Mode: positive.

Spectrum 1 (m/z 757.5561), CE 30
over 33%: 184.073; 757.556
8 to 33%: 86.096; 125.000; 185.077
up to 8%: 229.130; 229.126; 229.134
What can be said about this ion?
Lipid PC 34:3 (C42H78NO8P, [M+H]+); chains and positions are not fixed. What was isolated is the M+1 isotope of that ion. Confidence 0.92.

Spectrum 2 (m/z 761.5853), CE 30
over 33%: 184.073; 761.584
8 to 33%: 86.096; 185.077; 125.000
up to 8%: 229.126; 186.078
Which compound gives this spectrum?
Best ion formula, uncertain: C42H83NO8P+. Likely class: Glycerophospholipids. What was isolated is the M+1 isotope of that ion. Confidence 0.89.

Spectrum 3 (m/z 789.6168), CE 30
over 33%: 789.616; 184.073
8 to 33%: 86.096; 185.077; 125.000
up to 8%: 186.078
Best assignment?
Likely the lipid PC 36:1 (C44H86NO8P, [M+H]+). What was isolated is the M+1 isotope of that ion. Confidence 0.80.

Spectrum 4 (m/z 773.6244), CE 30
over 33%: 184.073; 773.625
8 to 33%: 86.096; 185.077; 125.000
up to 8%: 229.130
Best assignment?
Lipid PC O-36:2 (C44H86NO7P, [M+H]+); chains and positions are not fixed. What was isolated is the M+1 isotope of that ion. Confidence 0.92.

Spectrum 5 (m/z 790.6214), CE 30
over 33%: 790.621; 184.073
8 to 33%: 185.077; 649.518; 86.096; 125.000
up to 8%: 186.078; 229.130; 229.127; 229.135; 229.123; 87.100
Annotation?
Likely the lipid PC 36:1 (C44H86NO8P, [M+H]+). What was isolated is the M+2 isotope of that ion. Confidence 0.76.

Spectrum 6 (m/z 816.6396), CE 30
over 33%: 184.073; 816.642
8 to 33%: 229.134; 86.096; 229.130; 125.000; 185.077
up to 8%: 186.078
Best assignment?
A weak lead: PC 38:2, C46H88NO8P, [M+H]+. What was isolated is the M+2 isotope of that ion. Confidence 0.55.

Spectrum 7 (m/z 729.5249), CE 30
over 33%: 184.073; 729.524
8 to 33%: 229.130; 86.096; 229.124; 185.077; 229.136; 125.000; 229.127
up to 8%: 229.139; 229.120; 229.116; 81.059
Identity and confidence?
Likely the lipid PC 32:3 (C40H74NO8P, [M+H]+). What was isolated is the M+1 isotope of that ion. Confidence 0.88.

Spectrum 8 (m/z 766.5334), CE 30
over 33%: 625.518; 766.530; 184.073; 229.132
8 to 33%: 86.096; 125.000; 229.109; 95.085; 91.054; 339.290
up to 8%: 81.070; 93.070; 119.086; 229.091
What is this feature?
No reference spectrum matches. No formula scored well. Small ions: 119.086 C9H11+, 95.085 C7H11+, 93.070 C7H9+, 91.054 C7H7+, 86.096 C5H12N+, 81.070 C6H9+.

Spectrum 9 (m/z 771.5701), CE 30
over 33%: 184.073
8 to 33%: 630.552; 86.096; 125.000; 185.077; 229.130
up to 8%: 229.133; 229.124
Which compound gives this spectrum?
Best ion formula, uncertain: C43H81NO8P+. Likely class: Glycerophospholipids. What was isolated is the M+1 isotope of that ion. Confidence 0.84.

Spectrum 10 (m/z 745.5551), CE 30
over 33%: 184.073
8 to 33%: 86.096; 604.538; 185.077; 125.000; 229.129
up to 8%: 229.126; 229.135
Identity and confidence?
Ion formula C41H79NO8P+; adduct and structure open. Likely class: Glycerophospholipids. What was isolated is the M+1 isotope of that ion. Confidence 0.94.

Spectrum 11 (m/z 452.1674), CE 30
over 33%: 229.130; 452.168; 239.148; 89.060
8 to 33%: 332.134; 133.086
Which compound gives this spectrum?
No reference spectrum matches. Candidate ion formulas, none certain: C18H31NO10P+, score 0.39. Small ions: 133.086 C6H13O3+, 89.060 C4H9O2+.

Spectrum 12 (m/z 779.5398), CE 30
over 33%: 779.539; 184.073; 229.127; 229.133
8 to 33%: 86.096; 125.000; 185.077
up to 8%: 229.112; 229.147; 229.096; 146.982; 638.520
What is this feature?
Likely the lipid PC 36:6 (C44H76NO8P, [M+H]+). What was isolated is the M+1 isotope of that ion. Confidence 0.78.

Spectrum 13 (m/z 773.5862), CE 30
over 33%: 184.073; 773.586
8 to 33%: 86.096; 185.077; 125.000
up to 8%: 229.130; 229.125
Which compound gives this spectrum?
Best ion formula, uncertain: C43H83NO8P+.

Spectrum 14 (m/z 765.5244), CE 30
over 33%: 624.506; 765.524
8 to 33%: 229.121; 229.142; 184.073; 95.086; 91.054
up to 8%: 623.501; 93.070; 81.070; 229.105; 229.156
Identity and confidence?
Ion formula C43H75NO8P+; adduct and structure open. What was isolated is the M+1 isotope of that ion.

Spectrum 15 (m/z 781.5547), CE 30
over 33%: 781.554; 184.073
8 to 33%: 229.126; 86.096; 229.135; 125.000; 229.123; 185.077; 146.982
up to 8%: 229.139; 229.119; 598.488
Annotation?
Likely the lipid PC 36:5 (C44H78NO8P, [M+H]+). What was isolated is the M+1 isotope of that ion. Confidence 0.88.

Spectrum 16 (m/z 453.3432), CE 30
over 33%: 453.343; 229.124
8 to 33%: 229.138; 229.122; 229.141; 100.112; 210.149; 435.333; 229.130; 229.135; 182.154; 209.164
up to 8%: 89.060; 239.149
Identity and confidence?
Ion formula C24H45N4O4+; adduct and structure open. This scan alone may not settle the call.

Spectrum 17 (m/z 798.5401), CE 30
over 33%: 798.540 [C42H82KNO8P+ (precursor)]; 184.073
8 to 33%: 229.130; 86.096 [C5H12N+]; 229.136; 229.122; 136.062; 229.139; 162.956 [C2H5KO4P+]; 125.000
up to 8%: 229.119; 739.467 [C39H73KO8P+ (loss of C3H9N)]; 657.579
Identity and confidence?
Likely the lipid PC 34:1 (C42H82NO8P, [M+K]+). Another ion of the same compound would help confirm this. Confidence 0.84.

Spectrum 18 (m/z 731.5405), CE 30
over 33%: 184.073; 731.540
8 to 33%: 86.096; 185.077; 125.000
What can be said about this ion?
Ion formula C40H77NO8P+; adduct and structure open. Likely class: Glycerophospholipids. What was isolated is the M+1 isotope of that ion. Confidence 0.98.

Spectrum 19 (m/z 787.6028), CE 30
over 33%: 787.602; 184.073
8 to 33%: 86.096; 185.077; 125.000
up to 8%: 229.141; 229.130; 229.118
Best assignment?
Ion formula C44H85NO8P+; adduct and structure open. What was isolated is the M+1 isotope of that ion. Confidence 0.97.

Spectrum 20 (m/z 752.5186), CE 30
over 33%: 752.519 [C40H76NNaO8P+ (precursor)]
8 to 33%: 229.136; 184.073; 229.116; 146.982 [C2H5NaO4P+]; 569.454; 86.096 [C5H12N+]
up to 8%: 229.154; 229.101 [C18H13+]; 547.470; 693.442
What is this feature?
Likely formula C40H76NO8P ([M+Na]+, ion C40H76NNaO8P+). Likely class: Glycerophospholipids. Another ion of the same compound would help confirm this. Confidence 0.76.

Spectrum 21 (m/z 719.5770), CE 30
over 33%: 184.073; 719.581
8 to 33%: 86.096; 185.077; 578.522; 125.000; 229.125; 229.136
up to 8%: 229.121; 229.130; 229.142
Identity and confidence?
Lipid PC O-32:1 (C40H80NO7P, [M+H]+); chains and positions are not fixed. What was isolated is the M+1 isotope of that ion. Confidence 0.91.

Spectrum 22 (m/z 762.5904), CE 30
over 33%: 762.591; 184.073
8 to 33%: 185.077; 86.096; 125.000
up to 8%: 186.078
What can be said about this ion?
Likely the lipid PC 34:1 (C42H82NO8P, [M+H]+). What was isolated is the M+2 isotope of that ion. Confidence 0.87.

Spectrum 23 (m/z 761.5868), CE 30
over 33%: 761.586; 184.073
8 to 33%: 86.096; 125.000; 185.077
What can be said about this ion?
Likely the lipid PC 34:1 (C42H82NO8P, [M+H]+). What was isolated is the M+1 isotope of that ion. Confidence 0.87.

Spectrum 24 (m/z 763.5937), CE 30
over 33%: 763.594 [C41H84N2O8P+ (precursor)]; 184.073 [C5H15NO4P+]
8 to 33%: 185.077; 186.078; 86.096 [C5H12N+]; 125.000 [C2H6O4P+]
up to 8%: 229.130; 87.100; 229.135; 229.138; 229.121
Identity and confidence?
Best ion formula, uncertain: C41H84N2O8P+. Confidence 0.68.

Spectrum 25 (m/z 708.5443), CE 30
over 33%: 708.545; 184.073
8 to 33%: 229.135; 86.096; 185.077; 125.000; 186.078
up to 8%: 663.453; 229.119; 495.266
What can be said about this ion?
Likely the lipid PC 30:0 (C38H76NO8P, [M+H]+). What was isolated is the M+2 isotope of that ion. Confidence 0.82.

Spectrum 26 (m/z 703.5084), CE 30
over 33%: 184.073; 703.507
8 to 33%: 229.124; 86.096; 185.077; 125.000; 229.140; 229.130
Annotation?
Likely the lipid PC 30:2 (C38H72NO8P, [M+H]+). What was isolated is the M+1 isotope of that ion. Confidence 0.85.

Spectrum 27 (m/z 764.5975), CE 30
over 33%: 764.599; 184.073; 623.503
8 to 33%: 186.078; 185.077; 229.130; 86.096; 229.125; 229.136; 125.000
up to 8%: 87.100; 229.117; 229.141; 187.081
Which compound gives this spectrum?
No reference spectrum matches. No formula scored well. Small ions: 86.096 C5H12N+.

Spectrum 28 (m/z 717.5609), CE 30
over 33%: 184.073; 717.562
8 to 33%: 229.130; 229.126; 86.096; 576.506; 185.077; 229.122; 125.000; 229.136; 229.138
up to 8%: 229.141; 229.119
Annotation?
Likely the lipid PC O-32:2 (C40H78NO7P, [M+H]+). What was isolated is the M+1 isotope of that ion. Confidence 0.85.

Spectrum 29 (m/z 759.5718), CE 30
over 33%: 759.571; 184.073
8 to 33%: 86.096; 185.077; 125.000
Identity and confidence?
Lipid PC 34:2 (C42H80NO8P, [M+H]+); chains and positions are not fixed. What was isolated is the M+1 isotope of that ion. Confidence 0.93.
